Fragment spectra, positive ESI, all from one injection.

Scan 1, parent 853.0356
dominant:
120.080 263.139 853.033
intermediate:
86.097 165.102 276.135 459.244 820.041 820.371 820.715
By mass alone: 165.102 C9H13N2O+, 86.097 C5H12N+. Formula: undetermined. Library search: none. RT 3.6 min.

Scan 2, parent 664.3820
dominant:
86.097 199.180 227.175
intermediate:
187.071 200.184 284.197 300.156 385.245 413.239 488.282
Formula: undetermined. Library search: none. RT 3.6 min.

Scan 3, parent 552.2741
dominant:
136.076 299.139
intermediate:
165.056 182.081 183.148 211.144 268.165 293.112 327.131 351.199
By mass alone: 136.076 C8H10NO+. Formula: undetermined. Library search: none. RT 3.6 min.

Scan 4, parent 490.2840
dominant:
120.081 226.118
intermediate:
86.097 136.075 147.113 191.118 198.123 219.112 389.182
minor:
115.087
By mass alone: 147.113 C6H15N2O2+, 120.081 C8H10N+, 115.087 C5H11N2O+, 86.097 C5H12N+. Formula: undetermined. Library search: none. RT 3.6 min.

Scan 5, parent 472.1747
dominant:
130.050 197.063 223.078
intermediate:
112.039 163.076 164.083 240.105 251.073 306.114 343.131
Tentatively CC(C)(C)c1cc(O)c(SCC(NC(=O)CCC(N)C(=O)O)C(=O)NCC(=O)O)cc1O or a related isomer (C20H29N3O8S, [M+H]+). Class: Carboxylic acids and derivatives. RT 3.6 min.
Chance of each structure for C20H29N3O8S [M+H]+: CC(C)(C)c1cc(O)c(SCC(NC(=O)CCC(N)C(=O)O)C(=O)NCC(=O)O)cc1O 0.12; not listed 0.88
Peak assignments: 112.039: C5H6NO2+; 130.050: C5H8NO3+; 163.076: C10H11O2+; 164.083: C8H10N3O+; 197.063: C10H13O2S+; 223.078: C12H15O2S+; 240.105: C12H18NO2S+; 343.131: C15H23N2O5S+ (C5H7NO3 lost)

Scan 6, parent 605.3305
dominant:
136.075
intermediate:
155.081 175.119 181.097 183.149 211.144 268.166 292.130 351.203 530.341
By mass alone: 136.075 C8H10NO+. Formula: undetermined. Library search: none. RT 3.6 min.

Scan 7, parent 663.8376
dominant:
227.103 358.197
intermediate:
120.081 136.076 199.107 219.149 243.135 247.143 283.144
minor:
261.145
By mass alone: 136.076 C8H10NO+, 120.081 C8H10N+. Formula: undetermined. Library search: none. RT 3.6 min.

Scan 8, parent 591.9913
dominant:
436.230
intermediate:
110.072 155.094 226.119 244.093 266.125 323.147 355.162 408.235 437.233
Formula: undetermined. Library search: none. RT 3.7 min.

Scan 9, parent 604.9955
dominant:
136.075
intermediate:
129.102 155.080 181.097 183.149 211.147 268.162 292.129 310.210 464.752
Formula: undetermined. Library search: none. RT 3.7 min.

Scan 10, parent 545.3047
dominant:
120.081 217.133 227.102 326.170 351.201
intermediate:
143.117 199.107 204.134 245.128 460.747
By mass alone: 120.081 C8H10N+. Formula: undetermined. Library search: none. RT 3.7 min.

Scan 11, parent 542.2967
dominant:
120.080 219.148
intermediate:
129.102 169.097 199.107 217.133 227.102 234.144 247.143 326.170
By mass alone: 169.097 C8H13N2O2+, 120.080 C8H10N+. Formula: undetermined. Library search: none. RT 3.7 min.

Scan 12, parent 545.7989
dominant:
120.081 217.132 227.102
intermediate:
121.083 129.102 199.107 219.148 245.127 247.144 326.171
By mass alone: 120.081 C8H10N+. Formula: undetermined. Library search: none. RT 3.7 min.

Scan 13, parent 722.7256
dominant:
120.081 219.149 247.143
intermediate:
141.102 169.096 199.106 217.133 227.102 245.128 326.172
By mass alone: 120.081 C8H10N+. Formula: undetermined. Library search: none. RT 3.7 min.

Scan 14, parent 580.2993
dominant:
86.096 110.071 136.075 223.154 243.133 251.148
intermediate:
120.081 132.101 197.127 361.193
By mass alone: 120.081 C8H10N+, 110.071 C5H8N3+, 86.096 C5H12N+. Formula: undetermined. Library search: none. RT 3.7 min.

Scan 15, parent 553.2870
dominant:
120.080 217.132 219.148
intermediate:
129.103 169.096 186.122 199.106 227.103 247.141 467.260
By mass alone: 120.080 C8H10N+. Formula: undetermined. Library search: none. RT 3.8 min.

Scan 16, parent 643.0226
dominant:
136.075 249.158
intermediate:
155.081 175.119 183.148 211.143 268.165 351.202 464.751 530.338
Formula: undetermined. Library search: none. RT 3.8 min.

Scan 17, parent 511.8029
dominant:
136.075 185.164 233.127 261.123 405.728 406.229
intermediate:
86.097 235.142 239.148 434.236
Formula: undetermined. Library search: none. RT 3.8 min.

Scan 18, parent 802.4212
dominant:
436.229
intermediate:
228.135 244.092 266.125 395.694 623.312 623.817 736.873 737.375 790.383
Formula: undetermined. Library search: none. RT 3.8 min.

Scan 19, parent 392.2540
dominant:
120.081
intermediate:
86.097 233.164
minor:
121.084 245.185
Tentatively Phe-Leu-Ile, CCC(C)C(NC(=O)C(CC(C)C)NC(=O)C(N)Cc1ccccc1)C(=O)O or a related isomer (C21H33N3O4, [M+H]+). Class: Polypeptides. RT 3.8 min.
Peak assignments: 86.097: C5H12N+; 120.081: C8H10N+; 233.164: C14H21N2O+ (C7H13NO3 lost); 245.185: C12H25N2O3+ (C9H9NO lost)

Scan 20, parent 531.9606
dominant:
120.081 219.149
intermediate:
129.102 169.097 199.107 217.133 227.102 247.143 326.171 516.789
By mass alone: 129.102 C6H13N2O+, 120.081 C8H10N+. Formula: undetermined. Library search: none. RT 3.8 min.

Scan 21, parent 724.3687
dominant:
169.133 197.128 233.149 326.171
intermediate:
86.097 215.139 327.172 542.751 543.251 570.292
By mass alone: 86.097 C5H12N+. Formula: undetermined. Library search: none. RT 3.9 min.

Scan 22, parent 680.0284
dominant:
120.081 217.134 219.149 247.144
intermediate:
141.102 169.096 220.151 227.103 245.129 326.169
By mass alone: 120.081 C8H10N+. Formula: undetermined. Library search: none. RT 3.9 min.

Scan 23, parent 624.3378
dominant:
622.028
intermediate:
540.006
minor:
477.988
Ion formula probably C32H50NO11+. This spectrum alone may not be enough to confirm it. Some main peaks are unassigned, so the spectrum may be mixed. RT 3.9 min.

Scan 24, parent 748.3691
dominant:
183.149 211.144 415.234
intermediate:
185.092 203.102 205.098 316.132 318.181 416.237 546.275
Tentatively CSCCC(NC(=O)C(NC(=O)C(N)C(C)O)C(C)O)C(=O)N1CCCC1C(=O)NC(CC(C)C)C(=O)NC(Cc1c[nH]c2ccccc12)C(=O)O or a related isomer (C35H53N7O9S, [M+H]+). Class: Carboxylic acids and derivatives. RT 3.9 min.
Chance of each structure for C35H53N7O9S [M+H]+: CSCCC(NC(=O)C(NC(=O)C(N)C(C)O)C(C)O)C(=O)N1CCCC1C(=O)NC(CC(C)C)C(=O)NC(Cc1c[nH]c2ccccc12)C(=O)O 0.56; CCC(C)C(NC(=O)C1CCCN1C(=O)C(CCSC)NC(=O)C(NC(=O)C(N)C(C)O)C(C)O)C(=O)NC(Cc1c[nH]c2ccccc12)C(=O)O (in silico) 0.05; not listed 0.39
Peak assignments: 183.149: C10H19N2O+; 185.092: C8H13N2O3+; 203.102: C8H15N2O4+; 205.098: C11H13N2O2+; 211.144: C11H19N2O2+; 318.181: C17H24N3O3+

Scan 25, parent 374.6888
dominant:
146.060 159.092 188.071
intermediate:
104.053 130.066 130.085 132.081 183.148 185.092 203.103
By mass alone: 159.092 C10H11N2+, 132.081 C9H10N+, 130.066 C9H8N+. Formula: undetermined. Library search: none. RT 3.9 min.

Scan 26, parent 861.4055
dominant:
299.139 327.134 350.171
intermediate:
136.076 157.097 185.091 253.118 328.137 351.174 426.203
By mass alone: 157.097 C7H13N2O2+, 136.076 C8H10NO+. Formula: undetermined. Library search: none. RT 3.9 min.

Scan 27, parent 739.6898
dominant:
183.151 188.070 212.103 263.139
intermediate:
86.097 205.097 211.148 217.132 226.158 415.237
By mass alone: 86.097 C5H12N+. Formula: undetermined. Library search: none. RT 3.9 min.

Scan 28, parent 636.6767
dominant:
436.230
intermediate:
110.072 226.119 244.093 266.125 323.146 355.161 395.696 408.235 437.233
By mass alone: 110.072 C5H8N3+. Formula: undetermined. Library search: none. RT 4.0 min.

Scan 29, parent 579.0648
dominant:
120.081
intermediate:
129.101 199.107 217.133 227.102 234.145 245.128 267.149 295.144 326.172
By mass alone: 120.081 C8H10N+. Formula: undetermined. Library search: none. RT 4.0 min.

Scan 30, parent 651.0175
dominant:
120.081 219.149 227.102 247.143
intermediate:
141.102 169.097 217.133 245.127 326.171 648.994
By mass alone: 169.097 C8H13N2O2+, 120.081 C8H10N+. Formula: undetermined. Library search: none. RT 4.0 min.

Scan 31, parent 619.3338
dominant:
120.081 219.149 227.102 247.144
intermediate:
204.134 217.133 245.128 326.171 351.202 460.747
By mass alone: 120.081 C8H10N+. Formula: undetermined. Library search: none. RT 4.0 min.

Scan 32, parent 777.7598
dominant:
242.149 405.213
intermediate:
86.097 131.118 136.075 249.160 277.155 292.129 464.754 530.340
By mass alone: 131.118 C6H15N2O+. Formula: undetermined. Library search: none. RT 4.0 min.

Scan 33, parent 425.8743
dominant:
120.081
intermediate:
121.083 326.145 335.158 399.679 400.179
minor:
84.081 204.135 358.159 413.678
By mass alone: 120.081 C8H10N+, 84.081 C5H10N+. Formula: undetermined. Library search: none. RT 4.0 min.

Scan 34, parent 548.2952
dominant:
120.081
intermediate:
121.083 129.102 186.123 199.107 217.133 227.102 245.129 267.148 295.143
By mass alone: 129.102 C6H13N2O+, 120.081 C8H10N+. Formula: undetermined. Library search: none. RT 4.0 min.

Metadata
Organism: Mus musculus
Mass spectrometer: impact
Study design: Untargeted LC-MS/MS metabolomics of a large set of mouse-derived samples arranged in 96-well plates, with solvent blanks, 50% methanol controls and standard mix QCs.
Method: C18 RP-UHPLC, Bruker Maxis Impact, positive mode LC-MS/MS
